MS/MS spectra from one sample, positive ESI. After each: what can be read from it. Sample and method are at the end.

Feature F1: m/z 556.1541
81.031[3]
84.079[5]
111.071[5]
112.113[5] C7H14N+
119.039[3]
127.048[11]
134.032[8]
135.824[5]
136.062[100] C5H6N5+
137.064[9]
138.066[6]
156.091[5]
171.077[3]
182.130[5]
187.105[3]
189.029[5]
208.076[4]
216.090[5]
223.068[5]
225.084[12]
227.099[3]
247.070[4]
265.131[5]
268.161[3]
276.122[5]
276.162[7]
314.166[4]
332.086[3]
368.189[4]
383.198[3]
443.086[5]
523.297[5]
542.297[4]
Interpretation: Best ion formula, uncertain: C20H27N7O10P+. Estimated probability 0.58. Observed at 0.7 min.
Candidates for C20H26N7O10P [M+H]+, with the chance of each: Cc1cn(C2CC(OP(=O)(O)OCC3OC(n4cnc5c(N)ncnc54)CC3O)C(CO)O2)c(=O)[nH]c1=O 0.44 | other 0.56

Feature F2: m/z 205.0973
89.035[5] C2H5N2O2+
91.054[33] C7H7+
92.055[7]
103.053[19] C8H7+
104.054[11]
105.070[7] C8H9+
115.055[66] C9H7+ (loss of C2H6N2O2)
116.057[11]
117.057[39]
118.040[6]
118.065[100] C8H8N+ (loss of C3H5NO2)
119.071[7]
127.056[7]
129.061[7]
130.066[40] C9H8N+ (loss of C2H5NO2)
131.070[13]
132.080[5] C9H10N+ (loss of C2H3NO2)
133.080[7]
140.054[7]
142.065[41] C10H8N+ (loss of CH5NO2)
143.073[58]
144.078[19]
145.080[6]
146.061[16] C9H8NO+ (loss of C2H5NO)
158.082[8]
167.033[10]
170.057[12]
Interpretation: Likely formula C11H12N2O2 ([M+H]+, ion C11H13N2O2+). Estimated probability 0.99. Observed at 0.8 min.
Candidates for C11H12N2O2 [M+H]+, with the chance of each: Tryptophan, NC(Cc1c[nH]c2ccccc12)C(=O)O 0.30 | other 0.70

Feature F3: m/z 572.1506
81.038[4]
97.043[4]
101.072[3]
110.035[4] C4H4N3O+
111.090[5]
127.049[7] C5H7N2O2+
135.032[11]
136.061[3]
152.057[100]
153.060[12]
154.060[5]
162.061[4]
164.160[4]
171.088[5]
171.149[4]
189.087[4]
200.140[6]
206.163[4]
214.017[4]
215.101[4]
221.004[4]
225.087[6]
228.138[4]
247.068[6]
259.091[5]
261.046[4]
263.074[4]
274.140[6]
293.205[5]
294.115[4]
331.222[3]
340.152[3]
363.130[4]
441.042[5] C15H14N4O10P+
451.123[4]
549.012[5]
Interpretation: Best ion formula, uncertain: C20H27N7O11P+. Estimated probability 0.60. Observed at 0.8 min.
Candidates for C20H26N7O11P [M+H]+, with the chance of each: Cc1cn(C2CC(OP(=O)(O)OCC3OC(n4cnc5c(=O)[nH]c(N)nc54)CC3O)C(CO)O2)c(=O)[nH]c1=O 0.29 | Cc1cn(C2CC(CO)C(OP(=O)(O)OCC3OC(n4cnc5c(=O)[nH]c(N)nc54)CC3O)O2)c(=O)[nH]c1=O 0.10 | Cc1cn(C2CC(O)C(COP(=O)(O)OC3CC(n4cnc5c(=O)[nH]c(N)nc54)OC3CO)O2)c(=O)[nH]c1=O 0.07 | other 0.54

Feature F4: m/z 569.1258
49.013[12]
106.065[13] C7H8N+
127.050[18] C5H7N2O2+
127.084[17] C4H12N2NaO+
149.029[22]
200.991[41]
201.054[10]
204.093[17]
206.000[11] C9H5NO3P+
215.141[13]
219.001[16]
229.054[11]
244.164[11]
247.070[100]
248.072[26]
249.068[11]
249.119[13]
315.003[13]
323.942[11]
327.091[10]
340.118[11]
345.050[20]
346.047[14]
370.076[11]
398.086[11]
410.130[11]
417.071[13]
425.077[13]
431.108[10]
435.163[11]
441.038[10]
443.684[14]
471.086[13] C15H21N4NaO10P+ (loss of C5H6O2)
526.115[10]
534.915[13]
569.127[11] precursor
Interpretation: Best ion formula, uncertain: C20H27N4NaO12P+. Estimated probability 0.58. Observed at 2.8 min.
Candidates for C20H27N4O12P [M+Na]+, with the chance of each: Cc1cn(C2CC(O)C(COP(=O)(O)OC3CC(n4cc(C)c(=O)[nH]c4=O)OC3CO)O2)c(=O)[nH]c1=O 0.09 | Cc1cn(C2CC(O)C(COP(=O)(O)OCC3OC(n4cc(C)c(=O)[nH]c4=O)CC3O)O2)c(=O)[nH]c1=O 0.08 | other 0.83

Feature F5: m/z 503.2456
148.186[8]
149.056[9] C7H10NaO2+
158.987[8]
168.041[12]
169.043[7]
170.049[7]
172.028[8]
177.070[9] C14H9+
184.171[6]
188.944[6]
211.003[8]
211.129[12] C10H20NaO3+
213.044[9]
219.066[7] C12H11O4+
230.111[7]
245.025[7]
246.028[7]
253.056[8] C8H13O9+
263.041[8] C9H11O9+
276.998[9]
297.070[10]
303.152[7]
315.104[100] C12H20NaO8+
315.142[9]
315.178[10]
315.207[6]
316.065[11]
316.109[37]
317.119[7] C12H22NaO8+
333.114[44] C12H22NaO9+
357.183[9]
358.195[6]
361.094[7]
372.066[7]
387.147[8]
503.248[36] precursor
Interpretation: Best ion formula, uncertain: C22H40NaO11+. Estimated probability 0.60. Observed at 4.7 min.
Candidates for C22H40O11 [M+Na]+, with the chance of each: CCCCCCCC(CC(=O)O)OC1OC(C)C(O)C(O)C1OC1OC(C)C(O)C(O)C1O 0.29 | CCCCCCCC(CC(=O)O)OC1OC(C)C(O)C(OC2OC(C)C(O)C(O)C2O)C1O 0.07 | other 0.64

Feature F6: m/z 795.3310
106.077[10]
191.021[6]
245.140[6] C12H21O5+
263.089[11] C12H16NaO5+
267.125[6] C14H19O5+
268.905[6]
269.124[11] C10H21O8+
271.169[6]
286.143[9]
360.312[8]
368.184[6]
387.049[7]
398.414[11]
407.196[7] C27H28NaO2+
409.163[100]
409.241[7] C19H37O9+
410.164[33]
411.170[6]
425.131[7]
464.999[6]
511.008[8]
511.957[8]
519.093[11]
532.077[7]
539.993[7]
572.304[6]
610.990[6]
612.372[6]
620.020[7]
623.674[7]
630.998[12]
639.289[7] C37H44NaO8+
670.332[8]
694.080[9]
708.033[7]
741.798[10]
Interpretation: Best ion formula, uncertain: C44H52NaO12+. Another ion of the same compound would help confirm this. Estimated probability 0.73. Observed at 5.6 min.

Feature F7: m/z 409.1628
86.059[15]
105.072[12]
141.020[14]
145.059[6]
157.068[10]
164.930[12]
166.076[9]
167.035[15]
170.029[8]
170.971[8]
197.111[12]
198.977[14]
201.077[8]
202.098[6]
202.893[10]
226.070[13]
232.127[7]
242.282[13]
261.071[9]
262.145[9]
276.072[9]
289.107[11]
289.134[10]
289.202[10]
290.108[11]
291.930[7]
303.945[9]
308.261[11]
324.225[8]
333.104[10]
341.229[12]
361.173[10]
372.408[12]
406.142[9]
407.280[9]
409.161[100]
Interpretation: Best ion formula, uncertain: C22H26NaO6+. A better scan would help confirm this. Observed at 5.6 min.

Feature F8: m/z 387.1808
79.053[20]
91.055[9] C7H7+
93.068[17]
100.046[9]
101.023[10] C4H5O3+
103.037[9]
104.056[5]
105.069[100] C8H9+
106.075[20]
107.079[4]
119.051[9]
121.063[30]
122.072[10]
123.078[6]
129.054[11] C6H9O3+
142.077[12]
146.050[10]
187.935[7]
188.963[9]
202.107[7]
204.866[9]
262.026[7]
276.016[7]
303.183[8]
326.211[9]
343.223[4]
359.200[9]
372.289[7]
373.091[5]
Interpretation: Likely formula C22H26O6 ([M+H]+, ion C22H27O6+). Estimated probability 0.83. Observed at 5.6 min.
Candidates for C22H26O6 [M+H]+, with the chance of each: Cc1ccc(C2OC3COC(c4ccc(C)cc4)OC3C(C(O)CO)O2)cc1 0.38 | Cc1cccc(C2OC3COC(c4cccc(C)c4)OC3C(C(O)CO)O2)c1 0.06 | Cc1ccc(C2OCC(C(O)C(O)C3COC(c4ccc(C)cc4)O3)O2)cc1 0.05 | Cc1ccc(C2OC3COC(c4ccccc4C)OC3C(C(O)CO)O2)cc1 0.05 | other 0.46

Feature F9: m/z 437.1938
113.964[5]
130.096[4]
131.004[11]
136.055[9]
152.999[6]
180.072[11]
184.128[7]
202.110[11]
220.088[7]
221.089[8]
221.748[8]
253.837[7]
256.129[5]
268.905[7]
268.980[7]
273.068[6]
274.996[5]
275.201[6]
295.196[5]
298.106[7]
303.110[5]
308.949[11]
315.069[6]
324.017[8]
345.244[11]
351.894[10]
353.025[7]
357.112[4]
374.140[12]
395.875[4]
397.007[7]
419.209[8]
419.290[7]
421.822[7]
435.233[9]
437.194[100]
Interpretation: Best ion formula, uncertain: C24H30NaO6+. A better scan would help confirm this. Observed at 6.1 min.

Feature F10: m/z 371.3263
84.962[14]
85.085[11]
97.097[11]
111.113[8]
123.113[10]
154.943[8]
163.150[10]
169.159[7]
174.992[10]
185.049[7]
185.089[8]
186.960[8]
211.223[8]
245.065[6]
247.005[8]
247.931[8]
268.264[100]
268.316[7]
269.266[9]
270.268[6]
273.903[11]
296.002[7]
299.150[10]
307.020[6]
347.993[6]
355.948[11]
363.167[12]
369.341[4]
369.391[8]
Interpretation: Best ion formula, uncertain: C21H43N2O3+. Observed at 6.1 min.

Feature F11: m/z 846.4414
103.896[14]
104.066[9]
106.962[8]
107.965[13]
111.042[10]
116.002[9]
119.084[43]
119.102[10]
135.083[17]
136.090[10]
184.074[12]
205.048[9] C11H9O4+
270.970[10]
281.138[8] C15H21O5+
284.143[9] C21H18N+
295.116[8] C15H19O6+
369.957[8]
387.817[12]
397.198[8] C31H25+
415.212[40] C24H31O6+
416.215[21] C16H34NO11+
417.197[9] C16H33O12+
433.112[7] C21H21O10+
437.194[100]
438.192[19] C25H28NO6+
453.155[9] C25H25O8+
456.216[7] C29H30NO4+
471.172[10]
502.395[8]
580.738[10]
643.146[7]
643.842[9]
675.045[8]
681.148[7]
720.012[8]
755.052[8]
Interpretation: Best ion formula, uncertain: C48H64NO12+. Another ion of the same compound would help confirm this. Estimated probability 0.64. Observed at 6.1 min.

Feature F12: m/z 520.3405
70.091[6]
87.099[4]
105.068[5]
124.937[4]
124.999[16] C2H6O4P+
126.002[5]
127.035[4]
139.049[4]
149.078[5]
176.869[4]
177.806[6]
183.847[4]
184.073[100] C5H15NO4P+
185.075[16]
185.812[4]
186.075[4]
205.051[4] C11H9O4+
215.048[4]
221.104[5]
234.118[5]
239.118[3]
257.021[5]
270.211[4]
276.125[5] C15H18NO4+
297.691[4]
327.267[5] C23H35O+
337.263[8]
338.272[3]
340.312[4]
343.193[4]
352.909[4]
358.146[5]
383.257[4]
426.887[4]
473.141[3]
518.301[3]
Interpretation: Likely formula C26H50NO7P ([M+H]+, ion C26H51NO7P+). Likely class: Glycerophospholipids. Estimated probability 0.88. Observed at 6.4 min.

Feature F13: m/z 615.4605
115.070[9]
133.087[15]
149.020[12] C6H6NaO3+
153.124[9] C8H18NaO+
189.111[10] C9H17O4+
207.097[10]
271.955[9]
279.228[8] C16H32NaO2+
308.150[11]
310.121[10]
317.966[9]
319.176[7]
319.225[100]
319.266[10]
320.232[30]
320.274[8]
328.945[9]
330.826[11]
341.249[8]
342.928[8]
342.990[12]
350.099[9]
354.203[9]
373.171[11]
374.921[7]
395.175[7]
437.176[11]
442.867[9]
475.206[9]
487.057[7]
499.192[8]
508.361[7]
548.307[7]
559.023[10]
573.355[10]
613.371[8]
Interpretation: Composition C36H64NaO6+; not identified further. A better scan would help confirm this. Estimated probability 0.94. Observed at 6.9 min.

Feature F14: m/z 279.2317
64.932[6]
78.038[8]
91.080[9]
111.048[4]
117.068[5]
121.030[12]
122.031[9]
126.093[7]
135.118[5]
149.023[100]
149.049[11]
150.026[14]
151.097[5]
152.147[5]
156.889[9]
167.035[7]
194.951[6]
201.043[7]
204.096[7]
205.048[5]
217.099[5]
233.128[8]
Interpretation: Best ion formula, uncertain: C16H32NaO2+. Another ion of the same compound would help confirm this. Much of the strong signal is not assigned to this ion. Observed at 7.4 min.

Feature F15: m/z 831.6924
86.114[14]
125.002[12]
158.134[9]
182.929[9]
183.853[10]
184.074[100] C5H15NO4P+
186.078[9]
223.062[9]
238.859[12]
259.176[13]
265.280[10]
267.119[9]
316.861[8]
322.955[11]
323.716[9]
338.883[9]
357.138[11]
388.278[12]
461.244[12]
477.062[8]
489.298[10]
498.060[10]
510.474[9]
563.209[9]
606.948[9]
622.091[9]
629.027[11]
647.615[8]
649.518[9] C36H74O7P+
655.123[8]
687.455[12]
690.623[9]
718.972[9]
719.441[8]
771.571[10]
831.688[8] precursor
Interpretation: Best ion formula, uncertain: C47H96N2O7P+. A better scan would help confirm this. Estimated probability 0.85. Observed at 7.5 min.

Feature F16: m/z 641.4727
142.172[3]
152.157[3]
159.140[4]
173.900[2]
202.115[3]
205.193[3]
219.063[2]
243.180[3]
269.173[3]
280.236[3]
302.121[2]
305.241[2]
308.163[2]
321.243[8] C20H33O3+
322.242[5]
323.259[3]
323.702[2]
341.203[2]
341.233[3]
341.317[2]
343.222[100] C20H32NaO3+
343.274[4]
343.672[3]
344.225[26]
345.122[2]
345.232[12]
345.890[2]
346.240[3]
347.171[2]
352.055[2]
352.222[3]
352.252[2]
378.215[3]
398.157[3]
457.290[3]
541.199[3]
Interpretation: Best ion formula, uncertain: C38H66NaO6+. Observed at 7.8 min.

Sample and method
Study organism: Homo sapiens
Instrument: maXis
Preparation in this study: Isolates cultured in artificial sputum medium in multiwell plates, extracted and analysed by LC-MS/MS on a maXis qTOF.
Material: culture
Medium: artificial sputum medium
Study: CF Strains ASM Media
Tags: Cystic Fibrosis, isolates, pathogen
